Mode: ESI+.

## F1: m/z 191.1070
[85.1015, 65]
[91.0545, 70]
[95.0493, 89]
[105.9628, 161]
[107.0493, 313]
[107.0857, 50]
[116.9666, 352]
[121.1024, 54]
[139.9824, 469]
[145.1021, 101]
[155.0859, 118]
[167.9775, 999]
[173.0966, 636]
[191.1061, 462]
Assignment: Ion formula C12H15O2+; adduct and structure open. A better scan would help confirm this. Much of the strong signal is not assigned to this ion. tR 444 s.

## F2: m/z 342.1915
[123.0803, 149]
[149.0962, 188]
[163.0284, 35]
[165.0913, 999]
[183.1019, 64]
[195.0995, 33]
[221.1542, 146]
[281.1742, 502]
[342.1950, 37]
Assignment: Tentative composition C17H28NO6+. tR 569 s.
Assigned peaks: m/z 342.1950 precursor | m/z 281.1742 C16H25O4+ (CH3NO2 lost) | m/z 221.1542 C14H21O2+ (C3H7NO4 lost) | m/z 183.1019 C10H15O3+ (C7H13NO3 lost) | m/z 165.0913 C10H13O2+ (C7H15NO4 lost) | m/z 149.0962 C10H13O+ (C7H15NO5 lost) | m/z 123.0803 C8H11O+

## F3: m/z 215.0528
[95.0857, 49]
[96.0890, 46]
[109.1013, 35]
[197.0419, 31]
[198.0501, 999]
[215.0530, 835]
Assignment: Tentative composition C13H11OS+. tR 439 s.
Assigned peaks: m/z 215.0530 precursor | m/z 198.0501 C13H10S+•
Possible structures for C13H10OS [M+H]+ (probability): 22% 9H-thioxanthene 10-oxide, O=S1c2ccccc2Cc2ccccc21 | 4% 1-methyldibenzothiophene 5-oxide, Cc1cccc2c1-c1ccccc1S2=O | 74% not listed

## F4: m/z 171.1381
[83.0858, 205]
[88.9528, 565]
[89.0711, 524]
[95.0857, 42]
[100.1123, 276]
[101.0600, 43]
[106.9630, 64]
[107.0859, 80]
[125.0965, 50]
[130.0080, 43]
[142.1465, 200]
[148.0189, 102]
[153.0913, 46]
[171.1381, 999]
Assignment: Likely formula C10H18O2 ([M+H]+, ion C10H19O2+). tR 520 s.

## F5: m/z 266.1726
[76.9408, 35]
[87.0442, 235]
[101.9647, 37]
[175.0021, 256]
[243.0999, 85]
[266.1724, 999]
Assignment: Tentative composition C13H25NNaO3+. Another ion of the same compound would help confirm this. tR 411 s.

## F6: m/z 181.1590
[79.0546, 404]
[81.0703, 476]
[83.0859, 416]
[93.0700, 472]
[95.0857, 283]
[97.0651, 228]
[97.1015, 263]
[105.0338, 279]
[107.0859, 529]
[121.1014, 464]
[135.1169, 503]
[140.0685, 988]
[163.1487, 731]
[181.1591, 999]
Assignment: Ion formula C12H21O+; adduct and structure open. tR 448 s.
Assigned peaks: m/z 181.1591 precursor | m/z 163.1487 C12H19+ (H2O lost) | m/z 135.1169 C10H15+ (C2H6O lost) | m/z 121.1014 C9H13+ (C3H8O lost) | m/z 107.0859 C8H11+ (C4H10O lost) | m/z 97.1015 C7H13+ (C5H8O lost) | m/z 97.0651 C6H9O+ (C6H12 lost) | m/z 95.0857 C7H11+ (C5H10O lost) | m/z 93.0700 C7H9+ (C5H12O lost) | m/z 83.0859 C6H11+ (C6H10O lost) | m/z 81.0703 C6H9+ (C6H12O lost) | m/z 79.0546 C6H7+ (C6H14O lost)

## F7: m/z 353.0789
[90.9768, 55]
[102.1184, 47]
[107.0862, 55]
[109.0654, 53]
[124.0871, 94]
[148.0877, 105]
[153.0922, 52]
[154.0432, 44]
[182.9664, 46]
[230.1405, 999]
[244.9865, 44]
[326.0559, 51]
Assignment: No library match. No formula scored well. By mass alone: 153.0922 C9H13O2+, 124.0871 C6H10N3+, 109.0654 C7H9O+, 107.0862 C8H11+. tR 598 s.

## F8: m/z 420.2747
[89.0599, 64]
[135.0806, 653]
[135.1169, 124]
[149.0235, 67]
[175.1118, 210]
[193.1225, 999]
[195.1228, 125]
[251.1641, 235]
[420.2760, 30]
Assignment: [M+NH4]+ of C24H34O5; best candidate, uncertain: CC(O)COc1ccc(C(C)(C)c2ccc(OCC(C)OCC(C)O)cc2)cc1. tR 584 s.
Assigned peaks: m/z 420.2760 precursor | m/z 251.1641 C15H23O3+ (C9H15NO2 lost) | m/z 195.1228 C8H19O5+ | m/z 193.1225 C12H17O2+ | m/z 175.1118 C12H15O+ | m/z 149.0235 C8H5O3+ | m/z 135.1169 C10H15+ | m/z 135.0806 C9H11O+
Possible structures for C24H34O5 [M+NH4]+ (probability): 70% CC(O)COc1ccc(C(C)(C)c2ccc(OCC(C)OCC(C)O)cc2)cc1 | 30% not listed

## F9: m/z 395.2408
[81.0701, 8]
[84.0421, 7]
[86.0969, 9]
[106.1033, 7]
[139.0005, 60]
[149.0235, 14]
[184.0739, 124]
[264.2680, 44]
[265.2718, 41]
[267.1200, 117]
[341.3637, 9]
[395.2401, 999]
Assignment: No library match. No formula scored well. By mass alone: 86.0969 C5H12N+, 81.0701 C6H9+. tR 608 s.

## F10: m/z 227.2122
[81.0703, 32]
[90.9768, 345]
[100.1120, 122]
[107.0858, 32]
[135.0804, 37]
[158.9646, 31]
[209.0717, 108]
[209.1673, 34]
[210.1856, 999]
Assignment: Tentative composition C13H27N2O+. tR 365 s.
Assigned peaks: m/z 210.1856 C13H24NO+ (NH3 lost) | m/z 100.1120 C6H14N+ (C7H13NO lost)

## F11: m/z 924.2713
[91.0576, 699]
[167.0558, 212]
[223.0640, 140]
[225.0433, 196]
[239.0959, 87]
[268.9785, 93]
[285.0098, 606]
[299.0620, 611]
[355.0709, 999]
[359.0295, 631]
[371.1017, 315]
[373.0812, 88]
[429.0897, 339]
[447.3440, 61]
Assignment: Reads as siloxane background ion. tR 670 s.

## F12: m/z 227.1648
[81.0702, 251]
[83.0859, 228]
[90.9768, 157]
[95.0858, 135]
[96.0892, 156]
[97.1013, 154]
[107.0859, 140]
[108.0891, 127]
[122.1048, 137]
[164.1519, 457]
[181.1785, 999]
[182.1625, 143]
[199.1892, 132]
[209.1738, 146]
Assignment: Likely formula C13H22O3 ([M+H]+, ion C13H23O3+). tR 450 s.

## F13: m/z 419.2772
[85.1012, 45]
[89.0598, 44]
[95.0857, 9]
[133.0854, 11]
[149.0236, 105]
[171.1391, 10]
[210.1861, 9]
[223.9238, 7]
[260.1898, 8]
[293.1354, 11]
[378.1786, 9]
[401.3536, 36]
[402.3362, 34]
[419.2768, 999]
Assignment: Likely formula C23H40O5 ([M+Na]+, ion C23H40NaO5+). Another ion of the same compound would help confirm this. tR 644 s.
Assigned peaks: m/z 419.2768 precursor | m/z 293.1354 C14H22NaO5+ (C9H18 lost) | m/z 171.1391 C10H19O2+ | m/z 149.0236 C8H5O3+ | m/z 95.0857 C7H11+ | m/z 85.1012 C6H13+

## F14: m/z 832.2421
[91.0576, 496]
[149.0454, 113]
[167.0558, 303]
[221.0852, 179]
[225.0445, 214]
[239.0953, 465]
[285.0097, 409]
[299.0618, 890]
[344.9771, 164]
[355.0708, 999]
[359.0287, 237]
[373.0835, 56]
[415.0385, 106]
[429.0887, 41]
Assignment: Reads as siloxane background ion. tR 666 s.

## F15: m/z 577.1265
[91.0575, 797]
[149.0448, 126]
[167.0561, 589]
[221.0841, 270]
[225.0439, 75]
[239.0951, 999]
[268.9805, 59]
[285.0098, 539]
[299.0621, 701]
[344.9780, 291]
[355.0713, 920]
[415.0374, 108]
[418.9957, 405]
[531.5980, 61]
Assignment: Reads as siloxane background ion. tR 707 s.

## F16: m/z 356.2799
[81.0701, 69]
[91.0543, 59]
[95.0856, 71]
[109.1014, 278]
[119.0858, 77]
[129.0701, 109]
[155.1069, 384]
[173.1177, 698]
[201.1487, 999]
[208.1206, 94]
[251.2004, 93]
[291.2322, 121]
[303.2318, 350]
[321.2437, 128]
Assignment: Likely formula C20H34O4 ([M+NH4]+, ion C20H38NO4+). tR 642 s.
Assigned peaks: m/z 321.2437 C20H33O3+ (H2O + NH3 lost) | m/z 303.2318 C20H31O2+ (2 H2O + NH3 lost) | m/z 291.2322 C19H31O2+ (CH7NO2 lost) | m/z 251.2004 C16H27O2+ (C4H11NO2 lost) | m/z 201.1487 C11H21O3+ (C9H17NO lost) | m/z 173.1177 C9H17O3+ (C11H21NO lost) | m/z 155.1069 C9H15O2+ | m/z 129.0701 C10H9+ | m/z 119.0858 C9H11+ | m/z 109.1014 C8H13+ | m/z 95.0856 C7H11+ | m/z 91.0543 C7H7+ | m/z 81.0701 C6H9+

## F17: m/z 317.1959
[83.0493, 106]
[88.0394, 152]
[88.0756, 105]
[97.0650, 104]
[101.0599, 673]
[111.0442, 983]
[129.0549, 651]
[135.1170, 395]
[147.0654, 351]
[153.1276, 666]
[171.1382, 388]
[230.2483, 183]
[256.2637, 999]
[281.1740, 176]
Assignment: Likely formula C16H28O6 ([M+H]+, ion C16H29O6+). tR 517 s.
Assigned peaks: m/z 281.1740 C16H25O4+ (2 H2O lost) | m/z 171.1382 C10H19O2+ (C6H10O4 lost) | m/z 153.1276 C10H17O+ (C6H12O5 lost) | m/z 147.0654 C6H11O4+ (C10H18O2 lost) | m/z 135.1170 C10H15+ (C6H14O6 lost) | m/z 129.0549 C6H9O3+ (C10H20O3 lost) | m/z 111.0442 C6H7O2+ | m/z 101.0599 C5H9O2+ | m/z 97.0650 C6H9O+ | m/z 83.0493 C5H7O+
Possible structures for C16H28O6 [M+H]+ (probability): 13% O=C(O)CCCCCCCCCOC(=O)CCCCC(=O)O (in silico) | 87% not listed

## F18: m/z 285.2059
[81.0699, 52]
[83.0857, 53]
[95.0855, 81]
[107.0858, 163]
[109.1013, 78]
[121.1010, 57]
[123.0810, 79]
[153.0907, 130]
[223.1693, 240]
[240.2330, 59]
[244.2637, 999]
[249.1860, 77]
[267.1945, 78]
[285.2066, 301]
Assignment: Tentative composition C16H29O4+. Much of the strong signal is not assigned to this ion. tR 557 s.

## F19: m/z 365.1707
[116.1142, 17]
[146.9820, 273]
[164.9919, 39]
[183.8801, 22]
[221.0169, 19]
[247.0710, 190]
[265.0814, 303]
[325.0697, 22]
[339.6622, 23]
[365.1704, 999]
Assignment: Likely bis(2-butoxyethyl) 2-hydroxyethyl phosphate, CCCCOCCOP(=O)(OCCO)OCCOCCCC (C14H31O7P, [M+Na]+). tR 495 s.
Assigned peaks: m/z 365.1704 precursor | m/z 265.0814 C8H19NaO6P+ (C6H12O lost) | m/z 247.0710 C8H17NaO5P+ (C6H14O2 lost) | m/z 164.9919 C2H7NaO5P+ | m/z 146.9820 C2H5NaO4P+
Possible structures for C14H31O7P [M+Na]+ (probability): 73% bis(2-butoxyethyl) 2-hydroxyethyl phosphate, CCCCOCCOP(=O)(OCCO)OCCOCCCC | 27% not listed

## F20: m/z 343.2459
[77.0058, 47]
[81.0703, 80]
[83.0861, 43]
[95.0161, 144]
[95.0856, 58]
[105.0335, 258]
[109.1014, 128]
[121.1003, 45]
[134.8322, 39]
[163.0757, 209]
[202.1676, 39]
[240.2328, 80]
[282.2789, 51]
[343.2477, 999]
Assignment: Ion formula C17H36NaO5+; adduct and structure open. Another ion of the same compound would help confirm this. tR 602 s.

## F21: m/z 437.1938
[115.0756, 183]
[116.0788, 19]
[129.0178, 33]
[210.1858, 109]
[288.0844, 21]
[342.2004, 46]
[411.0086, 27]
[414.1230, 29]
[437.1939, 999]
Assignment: Likely formula C24H30O6 ([M+Na]+, ion C24H30NaO6+). tR 607 s.

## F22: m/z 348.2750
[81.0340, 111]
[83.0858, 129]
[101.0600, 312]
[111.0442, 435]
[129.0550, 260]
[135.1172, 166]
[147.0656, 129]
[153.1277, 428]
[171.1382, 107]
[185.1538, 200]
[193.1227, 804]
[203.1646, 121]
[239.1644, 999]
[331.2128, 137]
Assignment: Tentative composition C18H38NO5+. Another ion of the same compound would help confirm this. tR 588 s.
Assigned peaks: m/z 203.1646 C11H23O3+ (C7H15NO2 lost) | m/z 185.1538 C11H21O2+ (C7H17NO3 lost) | m/z 171.1382 C10H19O2+ (C8H19NO3 lost) | m/z 153.1277 C10H17O+ (C8H21NO4 lost) | m/z 147.0656 C6H11O4+ | m/z 135.1172 C10H15+ | m/z 129.0550 C6H9O3+ | m/z 111.0442 C6H7O2+ | m/z 101.0600 C5H9O2+ | m/z 83.0858 C6H11+ | m/z 81.0340 C5H5O+

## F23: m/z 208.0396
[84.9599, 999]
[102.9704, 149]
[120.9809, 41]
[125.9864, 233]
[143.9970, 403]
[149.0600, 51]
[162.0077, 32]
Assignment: Reads as calcium adduct ion (CaC7H10N3O2+). tR 423 s.

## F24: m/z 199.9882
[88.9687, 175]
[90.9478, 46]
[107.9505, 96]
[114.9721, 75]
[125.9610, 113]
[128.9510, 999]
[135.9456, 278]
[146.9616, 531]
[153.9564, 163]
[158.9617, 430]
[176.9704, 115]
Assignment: Reads as inorganic or metal-containing ion. tR 425 s.

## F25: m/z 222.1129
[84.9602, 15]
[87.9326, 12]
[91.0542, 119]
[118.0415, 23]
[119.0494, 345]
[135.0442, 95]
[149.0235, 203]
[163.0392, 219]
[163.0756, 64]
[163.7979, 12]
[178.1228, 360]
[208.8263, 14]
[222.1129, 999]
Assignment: Tentative composition C12H16NO3+. tR 381 s.
Assigned peaks: m/z 222.1129 precursor | m/z 178.1228 C11H16NO+ (CO2 lost) | m/z 163.0756 C10H11O2+ (C2H5NO lost) | m/z 163.0392 C9H7O3+ (C3H9N lost) | m/z 149.0235 C8H5O3+ (C4H11N lost) | m/z 135.0442 C8H7O2+ (C4H9NO lost) | m/z 119.0494 C8H7O+ (C4H9NO2 lost) | m/z 91.0542 C7H7+ (C5H9NO3 lost)

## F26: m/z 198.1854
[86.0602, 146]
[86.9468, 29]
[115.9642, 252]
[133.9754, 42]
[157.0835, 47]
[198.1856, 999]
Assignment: Likely formula C12H23NO ([M+H]+, ion C12H24NO+). tR 583 s.

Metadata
MS platform: Q-Exactive
Run type: blank
Method: Q-Exactive LC-MS/MS
Title: DOM Scripps Pier - 02162016
